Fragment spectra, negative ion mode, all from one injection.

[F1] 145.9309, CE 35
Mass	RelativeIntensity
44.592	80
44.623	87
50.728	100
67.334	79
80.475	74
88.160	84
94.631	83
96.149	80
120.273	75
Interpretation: Likely inorganic or metal-containing ion. A better scan would help confirm this. Confidence 0.78. Retention time: 14.9 min.

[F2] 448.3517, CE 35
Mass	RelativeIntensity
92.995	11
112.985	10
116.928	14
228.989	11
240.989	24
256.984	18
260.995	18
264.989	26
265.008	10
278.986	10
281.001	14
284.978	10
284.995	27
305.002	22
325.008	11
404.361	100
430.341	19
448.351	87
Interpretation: Ion formula probably C28H47O4-. The selected precursor is its M+1 isotope peak. The spectrum may be mixed. Retention time: 11.4 min.

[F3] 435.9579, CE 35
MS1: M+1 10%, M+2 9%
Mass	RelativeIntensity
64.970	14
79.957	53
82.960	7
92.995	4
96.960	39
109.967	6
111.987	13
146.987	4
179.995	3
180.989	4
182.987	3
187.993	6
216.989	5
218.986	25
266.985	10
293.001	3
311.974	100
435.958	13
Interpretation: Likely inorganic or metal-containing ion. Confidence 0.80. Retention time: 12.1 min.

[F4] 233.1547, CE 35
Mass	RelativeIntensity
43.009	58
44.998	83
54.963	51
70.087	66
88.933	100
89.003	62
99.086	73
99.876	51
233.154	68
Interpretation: Ion formula probably C15H21O2-. Much of the strong signal is not assigned to this ion. The spectrum may be mixed. Retention time: 15.0 min.

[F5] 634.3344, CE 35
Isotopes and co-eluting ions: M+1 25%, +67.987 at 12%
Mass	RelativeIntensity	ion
68.995	2
112.985	100	C2H2NaO4-
Interpretation: Ion formula probably C28H54NNaO11P-. Another ion of the same compound would help confirm this. Confidence 0.77. Retention time: 13.3 min.

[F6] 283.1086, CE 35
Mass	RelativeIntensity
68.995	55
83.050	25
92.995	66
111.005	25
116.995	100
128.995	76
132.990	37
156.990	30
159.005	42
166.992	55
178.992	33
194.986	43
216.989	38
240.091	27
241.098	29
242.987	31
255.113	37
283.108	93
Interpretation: Neutral losses: CO to 255.113. No formula scored well. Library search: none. The spectrum may be mixed. Retention time: 11.6 min.

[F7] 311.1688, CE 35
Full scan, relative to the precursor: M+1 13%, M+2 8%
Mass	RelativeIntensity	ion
68.995	13
68.998	5	C3HO2-
79.957	5
92.995	5
94.994	4
108.990	6
112.985	11
116.995	6
128.995	5
130.992	4
178.992	5
183.011	76	C8H7O3S-
184.019	13	C8H8O3S-•
197.027	33	C9H9O3S-
198.035	15	C9H10O3S-•
202.992	5
250.992	5
311.168	100	precursor
Interpretation: Ion formula probably C17H27O3S-. Class: Benzene and substituted derivatives. Confidence 0.60. Retention time: 12.9 min.
Possible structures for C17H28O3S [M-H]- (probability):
  4-undecylbenzenesulfonic acid, CCCCCCCCCCCc1ccc(S(=O)(=O)O)cc1 (0.21)
  none of these (0.79)

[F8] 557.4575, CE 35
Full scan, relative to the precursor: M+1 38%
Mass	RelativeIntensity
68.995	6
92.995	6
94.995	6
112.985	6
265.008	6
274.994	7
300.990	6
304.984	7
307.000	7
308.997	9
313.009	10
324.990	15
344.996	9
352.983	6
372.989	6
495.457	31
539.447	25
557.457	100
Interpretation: Ion formula probably C36H61O4-. Retention time: 11.7 min.

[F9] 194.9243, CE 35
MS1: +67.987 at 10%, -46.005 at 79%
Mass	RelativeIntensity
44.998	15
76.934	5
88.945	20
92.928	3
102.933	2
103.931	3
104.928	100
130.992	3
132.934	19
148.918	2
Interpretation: Likely inorganic or metal-containing ion. Confidence 0.80. Retention time: 13.0 min.

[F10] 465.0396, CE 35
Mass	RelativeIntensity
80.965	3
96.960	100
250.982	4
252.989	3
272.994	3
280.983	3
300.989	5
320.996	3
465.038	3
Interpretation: Likely inorganic or metal-containing ion. Confidence 0.80. The spectrum may be mixed. Retention time: 12.7 min.

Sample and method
Sample origin: Homo sapiens
Acquired on: Thermo Orbitrap Fusion Lumos Tribrid
Study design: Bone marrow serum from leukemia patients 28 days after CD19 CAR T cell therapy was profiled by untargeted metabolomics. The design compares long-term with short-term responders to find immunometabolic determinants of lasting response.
This injection: time: day 28 after CAR T infusion; treatment: CD19 CAR T cell therapy; method: reversed-phase negative; material: bone marrow serum; clinical group: leukemia, long-term responder to CD19 CAR T therapy
Data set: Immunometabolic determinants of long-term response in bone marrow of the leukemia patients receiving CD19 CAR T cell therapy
